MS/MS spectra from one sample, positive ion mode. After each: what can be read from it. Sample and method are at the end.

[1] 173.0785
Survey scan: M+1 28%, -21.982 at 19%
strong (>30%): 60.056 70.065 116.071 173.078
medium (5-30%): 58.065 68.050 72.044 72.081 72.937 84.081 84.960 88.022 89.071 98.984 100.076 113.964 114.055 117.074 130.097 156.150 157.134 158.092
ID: By mass alone: 116.071 C5H10NO2+, 114.055 C5H8NO2+, 100.076 C5H10NO+, 70.065 C4H8N+, 68.050 C4H6N+. Possible markers: 70.065 (proline immonium). Observed at 1.4 min. CE 40.

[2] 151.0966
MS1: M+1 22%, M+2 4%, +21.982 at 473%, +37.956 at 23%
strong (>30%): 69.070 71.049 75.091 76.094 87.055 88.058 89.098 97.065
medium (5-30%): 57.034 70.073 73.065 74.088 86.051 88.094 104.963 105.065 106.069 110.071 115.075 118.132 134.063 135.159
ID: Precursor loses 2 H2O to 115.075, 3 H2O to 97.065. By mass alone: 110.071 C5H8N3+, 73.065 C4H9O+. Observed at 1.4 min. CE 40.

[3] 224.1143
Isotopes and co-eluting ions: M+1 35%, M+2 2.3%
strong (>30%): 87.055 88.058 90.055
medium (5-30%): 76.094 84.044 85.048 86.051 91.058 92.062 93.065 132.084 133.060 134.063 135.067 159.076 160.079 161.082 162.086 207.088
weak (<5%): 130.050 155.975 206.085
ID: By mass alone: 161.082 C8H9N4+, 135.067 C6H7N4+, 90.055 C3H8NO2+. Observed at 1.4 min. CE 40.

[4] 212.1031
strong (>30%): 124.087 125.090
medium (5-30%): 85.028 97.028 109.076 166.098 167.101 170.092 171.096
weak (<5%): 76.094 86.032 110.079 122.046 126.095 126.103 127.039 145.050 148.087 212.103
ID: By mass alone: 170.092 C7H12N3O2+, 166.098 C8H12N3O+, 124.087 C6H10N3+, 109.076 C6H9N2+, 97.028 C5H5O2+, 85.028 C4H5O2+. The spectrum may be mixed. Observed at 1.4 min. CE 40.

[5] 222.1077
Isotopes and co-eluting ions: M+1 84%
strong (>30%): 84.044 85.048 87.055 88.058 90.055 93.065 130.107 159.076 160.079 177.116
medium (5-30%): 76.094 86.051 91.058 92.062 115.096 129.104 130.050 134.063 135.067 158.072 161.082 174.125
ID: Precursor loses C5H7NO3 to 93.065. By mass alone: 130.050 C5H8NO3+, 90.055 C3H8NO2+, 84.044 C4H6NO+. Possible markers: 84.044 (glutamate or glutamine fragment). Observed at 1.4 min. CE 40.

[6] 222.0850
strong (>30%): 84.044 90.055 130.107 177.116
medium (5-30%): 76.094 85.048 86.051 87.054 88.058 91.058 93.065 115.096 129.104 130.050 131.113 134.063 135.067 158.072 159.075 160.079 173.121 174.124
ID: By mass alone: 130.050 C5H8NO3+, 90.055 C3H8NO2+, 84.044 C4H6NO+. Possible markers: 84.044 (glutamate or glutamine fragment). Observed at 1.4 min. CE 40.

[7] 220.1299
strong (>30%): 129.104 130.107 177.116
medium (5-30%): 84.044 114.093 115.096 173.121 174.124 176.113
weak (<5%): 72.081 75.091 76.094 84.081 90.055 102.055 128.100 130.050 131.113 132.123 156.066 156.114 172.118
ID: Precursor loses CH2O2 to 174.124. By mass alone: 84.044 C4H6NO+. Observed at 1.4 min. CE 40.

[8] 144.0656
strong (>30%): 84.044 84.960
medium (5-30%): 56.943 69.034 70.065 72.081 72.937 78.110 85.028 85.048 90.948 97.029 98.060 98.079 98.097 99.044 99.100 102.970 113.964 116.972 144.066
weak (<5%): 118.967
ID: Precursor loses C2H4O2 to 84.044. By mass alone: 99.044 C5H7O2+, 98.060 C5H8NO+, 97.029 C5H5O2+, 85.028 C4H5O2+, 84.044 C4H6NO+, 72.081 C4H10N+, 70.065 C4H8N+, 69.034 C4H5O+. Possible markers: 84.044 (glutamate or glutamine fragment). The spectrum may be mixed. Observed at 1.4 min. CE 40.

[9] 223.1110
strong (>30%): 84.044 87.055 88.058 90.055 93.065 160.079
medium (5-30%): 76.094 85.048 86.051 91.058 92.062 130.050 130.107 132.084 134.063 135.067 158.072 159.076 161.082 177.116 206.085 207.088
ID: By mass alone: 90.055 C3H8NO2+. Observed at 1.4 min. CE 40.

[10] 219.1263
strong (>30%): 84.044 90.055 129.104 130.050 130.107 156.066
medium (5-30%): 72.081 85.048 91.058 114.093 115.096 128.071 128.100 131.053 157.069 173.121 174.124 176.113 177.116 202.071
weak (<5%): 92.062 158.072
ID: By mass alone: 84.044 C4H6NO+, 72.081 C4H10N+. Possible markers: 84.044 (glutamate or glutamine fragment). The spectrum may be mixed. Observed at 1.4 min. CE 40.

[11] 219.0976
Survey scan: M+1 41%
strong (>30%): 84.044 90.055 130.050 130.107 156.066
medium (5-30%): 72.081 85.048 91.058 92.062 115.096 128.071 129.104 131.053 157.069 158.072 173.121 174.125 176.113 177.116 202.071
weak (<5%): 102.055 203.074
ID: Precursor loses C5H7NO3 to 90.055. By mass alone: 156.066 C7H10NO3+, 130.050 C5H8NO3+, 128.071 C6H10NO2+, 90.055 C3H8NO2+, 84.044 C4H6NO+, 72.081 C4H10N+. Possible markers: 84.044 (glutamate or glutamine fragment). Observed at 1.4 min. CE 40.

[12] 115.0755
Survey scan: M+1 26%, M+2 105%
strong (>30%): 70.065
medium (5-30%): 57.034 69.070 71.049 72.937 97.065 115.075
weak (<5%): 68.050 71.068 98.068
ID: By mass alone: 97.065 C6H9O+, 71.049 C4H7O+, 70.065 C4H8N+, 69.070 C5H9+, 57.034 C3H5O+. Possible markers: 70.065 (proline immonium). Observed at 1.4 min. CE 40.

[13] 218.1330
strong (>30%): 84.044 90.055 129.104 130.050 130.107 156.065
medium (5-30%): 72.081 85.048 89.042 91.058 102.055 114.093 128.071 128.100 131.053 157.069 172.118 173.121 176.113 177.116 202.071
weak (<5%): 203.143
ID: By mass alone: 84.044 C4H6NO+, 72.081 C4H10N+. Possible markers: 84.044 (glutamate or glutamine fragment). The spectrum may be mixed. Observed at 1.4 min. CE 40.

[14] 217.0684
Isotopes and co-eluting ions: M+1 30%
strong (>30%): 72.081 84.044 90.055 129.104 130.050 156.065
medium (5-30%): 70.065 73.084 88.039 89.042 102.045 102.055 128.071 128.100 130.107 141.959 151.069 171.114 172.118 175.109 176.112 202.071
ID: By mass alone: 84.044 C4H6NO+, 70.065 C4H8N+. Possible markers: 84.044 (glutamate or glutamine fragment). Observed at 1.4 min. CE 40.

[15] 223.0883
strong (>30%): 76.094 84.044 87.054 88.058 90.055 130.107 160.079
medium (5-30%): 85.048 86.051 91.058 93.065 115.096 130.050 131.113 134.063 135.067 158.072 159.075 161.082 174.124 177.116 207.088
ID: By mass alone: 161.082 C8H9N4+, 84.044 C4H6NO+. Possible markers: 84.044 (glutamate or glutamine fragment). Observed at 1.4 min. CE 40.

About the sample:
Organism: Caenorhabditis elegans
Run details: treatment: heat shock; method: positive mode; extract: Unfractionated
Data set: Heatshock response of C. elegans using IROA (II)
